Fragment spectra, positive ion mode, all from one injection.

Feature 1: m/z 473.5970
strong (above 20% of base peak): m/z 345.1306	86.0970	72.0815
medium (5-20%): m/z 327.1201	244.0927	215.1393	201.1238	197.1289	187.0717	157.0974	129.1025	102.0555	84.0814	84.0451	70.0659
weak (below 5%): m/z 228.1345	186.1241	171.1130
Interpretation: By mass alone: 102.0555 C4H8NO2+, 86.0970 C5H12N+, 84.0814 C5H10N+, 84.0451 C4H6NO+, 72.0815 C4H10N+, 70.0659 C4H8N+. Possible markers: 86.0970 (leucine or isoleucine immonium). RT 8.9 min.

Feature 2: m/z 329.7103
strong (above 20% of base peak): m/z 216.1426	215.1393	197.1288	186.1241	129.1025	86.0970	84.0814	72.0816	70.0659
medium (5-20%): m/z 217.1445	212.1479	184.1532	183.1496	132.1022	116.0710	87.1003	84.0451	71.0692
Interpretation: By mass alone: 116.0710 C5H10NO2+, 86.0970 C5H12N+, 84.0814 C5H10N+, 84.0451 C4H6NO+, 72.0816 C4H10N+, 70.0659 C4H8N+. Possible markers: 86.0970 (leucine or isoleucine immonium), 84.0814 (lysine or pipecolate immonium), 70.0659 (proline immonium). RT 8.8 min.

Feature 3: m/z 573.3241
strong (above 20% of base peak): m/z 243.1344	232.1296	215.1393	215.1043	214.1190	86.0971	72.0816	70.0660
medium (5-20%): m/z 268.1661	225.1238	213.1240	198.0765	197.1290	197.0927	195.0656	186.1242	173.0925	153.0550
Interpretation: By mass alone: 173.0925 C7H13N2O3+, 86.0971 C5H12N+, 72.0816 C4H10N+, 70.0660 C4H8N+. Possible markers: 86.0971 (leucine or isoleucine immonium), 70.0660 (proline immonium). Formula candidates: C25H45N6O9+ (score 0.09, explains 100%). RT 9.1 min.

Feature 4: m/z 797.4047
strong (above 20% of base peak): m/z 268.1659 [C13H22N3O3+]	215.1393 [C10H19N2O3+]	169.0972 [C8H13N2O2+]	70.0659 [C4H8N+]
medium (5-20%): m/z 484.2045	397.2094	395.1565	316.1144	298.1039 [C12H16N3O6+]	240.1708 [C12H22N3O2+]	229.1185 [C10H17N2O4+]	227.1026	187.0717 [C7H11N2O4+]	186.1240 [C8H16N3O2+]	141.1024 [C7H13N2O+]	115.0870 [C5H11N2O+]	102.0555 [C4H8NO2+]	72.0815 [C4H10N+]
Interpretation: Likely formula C35H56N8O13 ([M+H]+, ion C35H57N8O13+). Class: Polypeptides. RT 9.1 min.

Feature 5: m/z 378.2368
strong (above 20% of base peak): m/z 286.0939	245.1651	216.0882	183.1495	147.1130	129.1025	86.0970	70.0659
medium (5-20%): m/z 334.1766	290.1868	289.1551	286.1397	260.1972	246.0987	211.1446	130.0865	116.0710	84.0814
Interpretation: By mass alone: 147.1130 C6H15N2O2+, 116.0710 C5H10NO2+, 86.0970 C5H12N+, 84.0814 C5H10N+, 70.0659 C4H8N+. Possible markers: 86.0970 (leucine or isoleucine immonium), 84.0814 (lysine or pipecolate immonium), 70.0659 (proline immonium). RT 8.9 min.

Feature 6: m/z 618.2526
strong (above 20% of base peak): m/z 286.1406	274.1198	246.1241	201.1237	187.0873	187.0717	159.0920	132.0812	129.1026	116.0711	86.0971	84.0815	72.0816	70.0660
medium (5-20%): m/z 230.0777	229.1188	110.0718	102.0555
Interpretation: By mass alone: 159.0920 C10H11N2+, 132.0812 C9H10N+, 116.0711 C5H10NO2+, 110.0718 C5H8N3+, 102.0555 C4H8NO2+, 86.0971 C5H12N+, 84.0815 C5H10N+, 72.0816 C4H10N+, 70.0660 C4H8N+. Possible markers: 159.0920 (tryptophan immonium), 110.0718 (histidine immonium), 86.0971 (leucine or isoleucine immonium). RT 8.9 min.

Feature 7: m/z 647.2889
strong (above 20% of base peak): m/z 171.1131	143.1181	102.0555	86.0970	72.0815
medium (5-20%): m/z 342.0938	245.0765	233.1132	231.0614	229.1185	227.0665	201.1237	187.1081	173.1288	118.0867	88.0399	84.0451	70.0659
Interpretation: By mass alone: 118.0867 C5H12NO2+, 102.0555 C4H8NO2+, 88.0399 C3H6NO2+, 86.0970 C5H12N+, 84.0451 C4H6NO+, 72.0815 C4H10N+, 70.0659 C4H8N+. Possible markers: 86.0970 (leucine or isoleucine immonium). RT 9.0 min.

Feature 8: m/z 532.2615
strong (above 20% of base peak): m/z 302.0987 [C11H16N3O7+]	229.1187 [C10H17N2O4+]	215.1033 [C9H15N2O4+]	201.1239 [C9H17N2O3+]	187.1081 [C8H15N2O3+]	187.0721 [C7H11N2O4+]	86.0971 [C5H12N+]	72.0816 [C4H10N+]	70.0660 [C4H8N+]
medium (5-20%): m/z 344.1456 [C14H22N3O7+]	215.1388	171.1132 [C8H15N2O2+]	159.0920 [C10H11N2+]	143.1182 [C7H15N2O+]	129.1027 [C6H13N2O+]	116.0711 [C5H10NO2+]	101.0715 [C4H9N2O+]	84.0815 [C5H10N+]
Interpretation: Likely formula C22H37N5O10 ([M+H]+, ion C22H38N5O10+). A better scan would help confirm this. RT 9.0 min.

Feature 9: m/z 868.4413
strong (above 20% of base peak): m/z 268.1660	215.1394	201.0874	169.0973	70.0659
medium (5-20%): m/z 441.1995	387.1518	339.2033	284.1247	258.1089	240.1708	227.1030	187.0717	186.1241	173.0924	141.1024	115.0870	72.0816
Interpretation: By mass alone: 173.0924 C7H13N2O3+, 115.0870 C5H11N2O+, 72.0816 C4H10N+, 70.0659 C4H8N+. Possible markers: 70.0659 (proline immonium). RT 9.1 min.

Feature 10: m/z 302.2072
strong (above 20% of base peak): m/z 143.1179 [C7H15N2O+]	86.0969 [C5H12N+]
medium (5-20%): m/z 171.1128 [C8H15N2O2+]	159.0917 [C10H11N2+]	132.1020 [C6H14NO2+]	75.0559 [C2H7N2O+]
Interpretation: [M+H]+ of C14H27N3O4; a weak lead is Gly-Leu-Ile, CCC(C)C(NC(=O)C(CC(C)C)NC(=O)CN)C(=O)O or something close to it. RT 9.0 min.
Possible structures for C14H27N3O4 [M+H]+ (probability): Gly-Ile-Ile, CCC(C)C(NC(=O)C(NC(=O)CN)C(C)CC)C(=O)O 0.17 | Gly-Leu-Ile, CCC(C)C(NC(=O)C(CC(C)C)NC(=O)CN)C(=O)O 0.05 | Gly-Ile-Leu, CCC(C)C(NC(=O)CN)C(=O)NC(CC(C)C)C(=O)O 0.04 | other 0.74

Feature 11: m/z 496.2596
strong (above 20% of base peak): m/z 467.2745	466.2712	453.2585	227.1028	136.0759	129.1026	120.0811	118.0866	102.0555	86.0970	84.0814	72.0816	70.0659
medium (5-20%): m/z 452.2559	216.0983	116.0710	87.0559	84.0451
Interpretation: By mass alone: 120.0811 C8H10N+, 118.0866 C5H12NO2+, 116.0710 C5H10NO2+, 102.0555 C4H8NO2+, 87.0559 C3H7N2O+, 86.0970 C5H12N+, 84.0814 C5H10N+, 84.0451 C4H6NO+, 72.0816 C4H10N+, 70.0659 C4H8N+. Possible markers: 120.0811 (phenylalanine immonium), 86.0970 (leucine or isoleucine immonium), 84.0814 (lysine or pipecolate immonium). RT 8.8 min.

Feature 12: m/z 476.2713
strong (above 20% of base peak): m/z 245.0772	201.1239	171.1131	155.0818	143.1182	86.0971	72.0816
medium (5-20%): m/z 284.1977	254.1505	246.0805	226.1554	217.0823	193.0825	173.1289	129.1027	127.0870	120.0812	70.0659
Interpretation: By mass alone: 120.0812 C8H10N+, 86.0971 C5H12N+, 72.0816 C4H10N+, 70.0659 C4H8N+. Possible markers: 86.0971 (leucine or isoleucine immonium). RT 9.1 min.

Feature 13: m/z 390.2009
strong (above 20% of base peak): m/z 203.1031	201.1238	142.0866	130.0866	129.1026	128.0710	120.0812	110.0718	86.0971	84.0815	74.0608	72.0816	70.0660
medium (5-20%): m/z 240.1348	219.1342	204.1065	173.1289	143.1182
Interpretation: By mass alone: 120.0812 C8H10N+, 110.0718 C5H8N3+, 86.0971 C5H12N+, 84.0815 C5H10N+, 74.0608 C3H8NO+, 72.0816 C4H10N+, 70.0660 C4H8N+. Possible markers: 120.0812 (phenylalanine immonium), 110.0718 (histidine immonium), 86.0971 (leucine or isoleucine immonium). RT 8.9 min.

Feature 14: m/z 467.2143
strong (above 20% of base peak): m/z 297.1086 [C13H17N2O6+]	251.1028 [C12H15N2O4+]	182.0815 [C9H12NO3+]	171.1131 [C8H15N2O2+]	143.1181 [C7H15N2O+]	136.0759 [C8H10NO+]	129.1026 [C6H13N2O+]	120.0812 [C8H10N+]	86.0971 [C5H12N+]	84.0814 [C5H10N+]	72.0816 [C4H10N+]	70.0659 [C4H8N+]
medium (5-20%): m/z 279.0981 [C13H15N2O5+]	262.0711	201.1238 [C9H17N2O3+]	116.0710 [C5H10NO2+]	110.0717 [C5H8N3+]	88.0399 [C3H6NO2+]
Interpretation: Ion formula probably C21H31N4O8+. RT 8.9 min.
Possible structures for C21H30N4O8 [M+H]+ (probability): Ala-Val-Asp-Tyr, CC(N)C(=O)NC(C(=O)NC(CC(=O)O)C(=O)NC(Cc1ccc(O)cc1)C(=O)O)C(C)C 0.20 | other 0.80

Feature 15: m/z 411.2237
strong (above 20% of base peak): m/z 393.2760	375.2650	367.2350 [C18H31N4O4+]	317.2231	201.1244 [C9H17N2O3+]	193.1341 [C11H17N2O+]	187.1082 [C8H15N2O3+]	166.0866 [C9H12NO2+]	147.1131 [C6H15N2O2+]	130.0867 [C6H12NO2+]	129.1027 [C6H13N2O+]	121.0847	120.0812 [C8H10N+]	86.0971 [C5H12N+]	84.0815 [C5H10N+]	72.0816 [C4H10N+]	70.0660 [C4H8N+]
medium (5-20%): m/z 116.0711 [C5H10NO2+]
Interpretation: Ion formula probably C19H31N4O6+. Another ion of the same compound would help confirm this. RT 9.0 min.

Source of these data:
Organism or sample type: Mus musculus
MS platform: Q-Exactive
Study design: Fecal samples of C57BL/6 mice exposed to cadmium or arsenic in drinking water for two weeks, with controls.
Sample metadata: material: feces; strain: C57BL/6; medium: drinking water; method: nanoLC Q-Exactive positive DDA; time: 2 weeks exposure
Study: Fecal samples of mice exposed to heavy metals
